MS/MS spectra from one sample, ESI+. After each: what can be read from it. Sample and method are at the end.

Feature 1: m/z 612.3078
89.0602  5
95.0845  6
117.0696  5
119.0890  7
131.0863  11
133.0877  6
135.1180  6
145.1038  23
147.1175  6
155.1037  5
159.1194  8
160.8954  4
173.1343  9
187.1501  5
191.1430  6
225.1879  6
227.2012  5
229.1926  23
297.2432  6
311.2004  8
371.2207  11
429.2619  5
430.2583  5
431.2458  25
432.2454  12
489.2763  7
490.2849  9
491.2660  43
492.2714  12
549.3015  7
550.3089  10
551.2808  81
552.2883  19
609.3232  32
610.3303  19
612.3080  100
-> Ion formula probably C29H48NaO12+. The selected precursor is its M+1 isotope peak. It comes off at 6.0 min.

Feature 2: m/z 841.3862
87.0444  3 = C4H7O2+
129.0705  2 = C10H9+
131.0844  3 = C10H11+
133.1040  3
159.1126  3 = C7H15N2O2+
174.1369  2
189.1290  2
197.1368  3 = C7H18N4NaO+
198.1345  3 = C8H16N5O+
201.1636  2 = C15H21+
279.2113  10 = C21H27+
280.2138  4
339.2328  5
340.2388  3 = C21H30N3O+
341.2385  2
399.2522  4
400.2582  4
421.2322  5
480.3010  3
481.2701  4
541.2853  3
601.3040  5
602.2883  2
661.3242  4
719.3629  3
721.3482  4
722.3391  3
760.3846  4
779.3775  5
781.3599  12 = C39H50N8NaO8+ (C2H4O2 lost)
782.3660  6
837.4210  6
838.4301  5
838.5583  4
839.4069  27
841.3842  100 = C41H54N8NaO10+ precursor
-> Ion formula probably C41H54N8NaO10+. A better scan would help confirm this. It comes off at 6.0 min.

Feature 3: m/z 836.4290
133.0832  14
133.1018  23
143.0876  14
145.1010  17 = C11H13+
147.1180  14
168.0882  12
169.1019  21 = C13H13+
183.1171  20 = C14H15+
195.1159  12 = C15H15+
197.1312  18 = C15H17+
223.1536  20 = C10H23O5+
225.1595  14
239.1781  16 = C18H23+
263.1863  13 = C13H27O5+
269.2264  16 = C20H29+
279.2096  100 = C21H27+
280.2139  33
339.2307  77 = C23H31O2+
340.2461  23 = C19H34NO4+
399.2489  35
399.2845  12
400.2579  22 = C25H36O4+•
459.2766  23
481.2588  23
539.2998  12
541.2775  12
577.3458  12 = C28H51NO11+•
601.2847  12 = C29H45O13+
654.3945  12
721.3431  20 = C37H53O14+
737.4968  15
757.4084  14 = C34H63NO17+•
759.3782  82 = C37H59O16+ (C2H7NO2 lost)
760.3813  20
781.3554  61
834.4534  31
-> Ion formula probably C39H66NO18+. This ion alone may not settle the call. It comes off at 6.0 min.

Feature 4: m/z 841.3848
119.0852  2 = C9H11+
121.1024  3
123.0811  3 = C8H11O+
133.0871  3
141.0735  2
159.1160  4 = C12H15+
171.1123  2 = C8H15N2O2+
189.1303  4
195.1124  3 = C10H15N2O2+
197.1330  5 = C15H17+
201.1658  2
223.1550  3 = C11H19N4O+
224.1628  2
279.2106  12 = C21H27+
280.2100  3
281.2196  2
339.2345  5
385.1823  2
399.2499  4
601.3063  5
659.3501  3
661.3103  4
719.3549  2
721.3420  9
760.3825  6
779.3833  6 = C40H52N8NaO7+ (CH2O3 lost)
781.3586  13 = C39H50N8NaO8+ (C2H4O2 lost)
782.3719  5
783.3758  4
837.3705  2
837.4299  5
837.5175  2
838.4315  3
839.3291  2
839.4030  27
841.3846  100 = C41H54N8NaO10+ precursor
-> Ion formula probably C41H54N8NaO10+. A better scan would help confirm this. It comes off at 6.0 min.

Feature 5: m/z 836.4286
79.0533  13 = C6H7+
107.0861  13 = C8H11+
145.1046  21
147.1189  18
157.1010  13 = C12H13+
167.0860  29 = C13H11+
169.0789  11
169.1013  16 = C13H13+
181.0966  14
185.1326  11 = C14H17+
197.1367  17
199.1497  15
209.1339  34
223.1548  18 = C10H23O5+
225.1673  15
237.1616  21
279.2127  100
295.2449  11
337.2531  18 = C24H33O+
339.2333  80 = C23H31O2+
399.2477  41
481.2641  16 = C22H41O11+
519.2921  15 = C29H43O8+
601.2985  12
637.3736  12 = C38H53O8+
661.3284  23 = C28H53O17+
699.3538  17 = C35H55O14+
719.3672  13 = C31H59O18+
721.3378  25 = C37H53O14+
759.3804  62 = C37H59O16+ (C2H7NO2 lost)
760.3815  24
779.3761  16
781.3527  15
782.3710  12 = C39H58O16+•
834.4383  18
836.4370  46
-> Ion formula probably C39H66NO18+. This ion alone may not settle the call. It comes off at 6.0 min.

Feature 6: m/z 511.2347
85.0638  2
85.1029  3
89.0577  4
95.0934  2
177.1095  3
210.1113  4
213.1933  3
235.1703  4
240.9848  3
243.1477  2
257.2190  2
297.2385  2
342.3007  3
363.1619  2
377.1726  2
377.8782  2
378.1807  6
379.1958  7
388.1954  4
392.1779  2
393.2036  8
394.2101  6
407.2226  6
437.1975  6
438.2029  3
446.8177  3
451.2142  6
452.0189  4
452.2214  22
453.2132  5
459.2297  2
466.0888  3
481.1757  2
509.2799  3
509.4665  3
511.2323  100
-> Neutral losses: C2H4O2 to 451.2142. It comes off at 6.0 min.

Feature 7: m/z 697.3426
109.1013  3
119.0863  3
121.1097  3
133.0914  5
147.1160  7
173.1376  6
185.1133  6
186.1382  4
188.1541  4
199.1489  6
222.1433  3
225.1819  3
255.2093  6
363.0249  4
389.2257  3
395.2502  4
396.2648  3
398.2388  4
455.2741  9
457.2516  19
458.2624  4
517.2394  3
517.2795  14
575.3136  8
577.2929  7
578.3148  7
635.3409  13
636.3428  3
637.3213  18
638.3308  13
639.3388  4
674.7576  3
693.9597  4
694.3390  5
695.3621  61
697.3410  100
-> Ion formula probably C33H54NaO14+. A better scan would help confirm this. It comes off at 6.0 min.

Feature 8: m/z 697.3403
87.0435  3 = C4H7O2+
89.0599  3 = C4H9O2+
119.0884  3
121.1004  4 = C9H13+
131.0853  3 = C10H11+
161.1349  2
165.8421  2
171.1377  3 = C10H19O2+
173.1326  4 = C13H17+
174.1377  2
177.1268  2 = C12H17O+
185.1214  2
199.1496  4
213.1603  2
229.1451  2
395.2598  5
397.2326  7 = C23H34NaO4+
407.2018  2 = C20H32NaO7+
437.2800  2
457.2534  6 = C25H38NaO6+
505.1607  2
515.3016  7 = C30H43O7+
517.2811  6 = C22H45O13+
553.5475  2
575.3151  5 = C30H48NaO9+
577.2947  6 = C29H46NaO10+
578.3011  3
616.3531  3
635.3430  7
636.3391  5
637.3187  12 = C31H50NaO12+ (C2H4O2 lost)
638.3264  5
694.3705  3
695.3585  40
695.4250  3
697.3405  100 = C33H54NaO14+ precursor
-> Ion formula probably C33H54NaO14+. A better scan would help confirm this. It comes off at 6.0 min.

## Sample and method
Source: Homo sapiens
Acquired on: maXis
Preparation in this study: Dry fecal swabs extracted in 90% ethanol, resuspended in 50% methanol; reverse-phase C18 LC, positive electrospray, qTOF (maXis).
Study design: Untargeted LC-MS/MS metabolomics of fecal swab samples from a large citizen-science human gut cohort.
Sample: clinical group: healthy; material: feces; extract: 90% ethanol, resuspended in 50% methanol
Dataset: AmericanGut3K dataset
MassIVE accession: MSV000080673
